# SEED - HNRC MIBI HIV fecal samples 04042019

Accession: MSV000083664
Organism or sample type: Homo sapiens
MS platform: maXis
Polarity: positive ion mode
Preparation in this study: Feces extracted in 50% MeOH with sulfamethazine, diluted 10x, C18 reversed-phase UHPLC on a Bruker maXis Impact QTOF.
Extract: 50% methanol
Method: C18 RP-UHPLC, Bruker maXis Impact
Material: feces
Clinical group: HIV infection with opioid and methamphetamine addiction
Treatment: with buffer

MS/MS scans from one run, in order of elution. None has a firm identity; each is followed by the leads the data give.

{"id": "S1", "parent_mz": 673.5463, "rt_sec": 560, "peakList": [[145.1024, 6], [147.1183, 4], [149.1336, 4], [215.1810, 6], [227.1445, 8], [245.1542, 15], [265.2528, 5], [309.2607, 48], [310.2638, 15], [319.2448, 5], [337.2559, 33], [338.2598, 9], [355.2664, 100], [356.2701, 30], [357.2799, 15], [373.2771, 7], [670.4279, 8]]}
The ion is C42H73O6+. This scan alone may not settle the call.

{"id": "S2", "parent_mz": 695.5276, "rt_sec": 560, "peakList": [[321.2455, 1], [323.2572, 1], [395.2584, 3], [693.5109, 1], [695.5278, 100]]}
Tentative composition C42H72NaO6+. (p = 0.72)

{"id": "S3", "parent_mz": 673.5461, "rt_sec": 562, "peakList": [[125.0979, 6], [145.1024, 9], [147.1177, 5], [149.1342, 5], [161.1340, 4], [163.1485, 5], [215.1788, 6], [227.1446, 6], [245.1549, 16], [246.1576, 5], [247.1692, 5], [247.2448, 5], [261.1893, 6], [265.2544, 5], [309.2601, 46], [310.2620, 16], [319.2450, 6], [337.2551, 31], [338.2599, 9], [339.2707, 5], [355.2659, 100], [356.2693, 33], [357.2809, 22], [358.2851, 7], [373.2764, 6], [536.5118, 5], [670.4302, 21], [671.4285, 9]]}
Tentatively CCCCCCCCC=CCCCCCCCC(=O)OC1CCC2(C)C(C1)CC(O)C1C2CC(O)C2(C)C(C(C)CCC(=O)O)CCC12 or a related isomer (C42H72O6, [M+H]+). Likely class: Steroids and steroid derivatives. This scan alone may not settle the call. (p = 0.66)

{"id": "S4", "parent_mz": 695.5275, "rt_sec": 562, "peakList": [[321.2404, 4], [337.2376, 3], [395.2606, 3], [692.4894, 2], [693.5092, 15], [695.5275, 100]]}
Tentative composition C42H72NaO6+. This scan alone may not settle the call.

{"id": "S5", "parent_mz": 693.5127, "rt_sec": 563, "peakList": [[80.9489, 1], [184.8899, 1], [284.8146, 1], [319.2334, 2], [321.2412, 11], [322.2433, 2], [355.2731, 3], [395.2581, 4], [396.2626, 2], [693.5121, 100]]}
Tentative composition C42H70NaO6+. (p = 0.65)

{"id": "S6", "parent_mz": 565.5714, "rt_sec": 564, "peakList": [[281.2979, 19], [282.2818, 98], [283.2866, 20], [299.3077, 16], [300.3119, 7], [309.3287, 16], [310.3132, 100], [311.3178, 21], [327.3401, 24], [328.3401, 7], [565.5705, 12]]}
[M+H]+ of C36H72N2O2; probably N-[2-(hexadecanoylamino)ethyl]octadecanamide, CCCCCCCCCCCCCCCCCC(=O)NCCNC(=O)CCCCCCCCCCCCCCC or a near isomer.

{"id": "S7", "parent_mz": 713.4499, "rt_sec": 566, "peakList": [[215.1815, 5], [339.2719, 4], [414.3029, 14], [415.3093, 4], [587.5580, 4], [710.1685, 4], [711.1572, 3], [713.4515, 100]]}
Tentative composition C36H66NaO12+. Another ion of the same compound would help confirm this.

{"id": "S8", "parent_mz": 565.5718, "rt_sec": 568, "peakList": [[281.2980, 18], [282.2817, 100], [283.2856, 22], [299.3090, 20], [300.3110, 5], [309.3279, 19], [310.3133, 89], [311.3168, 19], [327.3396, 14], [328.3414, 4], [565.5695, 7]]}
The ion is C36H73N2O2+. This scan alone may not settle the call.
